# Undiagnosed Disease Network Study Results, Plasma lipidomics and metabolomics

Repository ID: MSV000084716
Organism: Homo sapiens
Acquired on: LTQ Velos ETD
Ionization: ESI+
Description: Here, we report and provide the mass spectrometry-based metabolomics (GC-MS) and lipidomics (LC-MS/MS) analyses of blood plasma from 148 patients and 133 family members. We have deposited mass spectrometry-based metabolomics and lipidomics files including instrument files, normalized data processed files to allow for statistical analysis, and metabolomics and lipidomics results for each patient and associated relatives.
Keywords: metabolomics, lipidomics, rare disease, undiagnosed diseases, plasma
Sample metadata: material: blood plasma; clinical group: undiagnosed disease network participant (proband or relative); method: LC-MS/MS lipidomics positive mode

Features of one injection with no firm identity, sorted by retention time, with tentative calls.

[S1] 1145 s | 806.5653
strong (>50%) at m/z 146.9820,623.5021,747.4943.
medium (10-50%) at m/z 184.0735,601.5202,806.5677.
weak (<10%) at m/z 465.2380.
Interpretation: Probably PC 36:3, C44H82NO8P, as [M+Na]+.
Peaks:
  146.9820 C2H5NaO4P+
  601.5202 C39H69O4+
  747.4943 C41H73NaO8P+ (C3H9N lost)
  806.5677 C44H82NNaO8P+ precursor

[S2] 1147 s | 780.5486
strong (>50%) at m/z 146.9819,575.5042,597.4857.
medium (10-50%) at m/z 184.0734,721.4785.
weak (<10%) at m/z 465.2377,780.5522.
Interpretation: C42H80NNaO8P+; most likely C42H80NO8P as [M+Na]+. No structure assigned.
Peaks:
  146.9819 C2H5NaO4P+
  465.2377 C23H39NaO6P+
  575.5042 C37H67O4+
  721.4785 C39H71NaO8P+ (C3H9N lost)
  780.5522 C42H80NNaO8P+ precursor

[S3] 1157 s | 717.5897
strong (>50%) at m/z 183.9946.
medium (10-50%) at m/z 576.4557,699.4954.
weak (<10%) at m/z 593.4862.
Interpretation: Ion formula probably C40H82N2O6P+.

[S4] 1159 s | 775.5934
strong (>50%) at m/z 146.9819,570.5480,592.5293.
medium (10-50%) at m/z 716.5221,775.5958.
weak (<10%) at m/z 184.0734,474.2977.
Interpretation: Ion formula probably C42H84N2O8P+. Class: Glycerophospholipids. A better scan would help confirm this.
Peaks:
  474.2977 C24H45NO6P+
  592.5293 C37H70NO4+
  716.5221 C39H75NO8P+ (C3H9N lost)
  775.5958 C42H84N2O8P+ precursor

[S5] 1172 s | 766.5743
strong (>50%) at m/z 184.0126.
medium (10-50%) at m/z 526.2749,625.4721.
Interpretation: Probably PC 36:3, C44H82NO8P, as [M+H-H2O]+. A better scan would help confirm this.

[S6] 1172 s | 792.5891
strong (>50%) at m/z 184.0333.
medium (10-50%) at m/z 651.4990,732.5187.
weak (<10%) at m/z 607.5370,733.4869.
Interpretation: Ion formula probably C46H83NO7P+. A better scan would help confirm this. Some main peaks are unassigned, so the spectrum may be mixed.

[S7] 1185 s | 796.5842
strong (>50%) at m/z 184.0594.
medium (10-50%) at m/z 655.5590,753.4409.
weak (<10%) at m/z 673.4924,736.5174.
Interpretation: Ion formula probably C45H83NO8P+.

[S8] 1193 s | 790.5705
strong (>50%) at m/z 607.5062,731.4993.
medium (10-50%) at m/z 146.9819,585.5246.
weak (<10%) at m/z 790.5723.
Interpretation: C44H82NNaO7P+; most likely C44H82NO7P as [M+Na]+. No structure assigned.
Peaks:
  146.9819 C2H5NaO4P+
  585.5246 C39H69O3+
  731.4993 C41H73NaO7P+ (C3H9N lost)
  790.5723 C44H82NNaO7P+ precursor
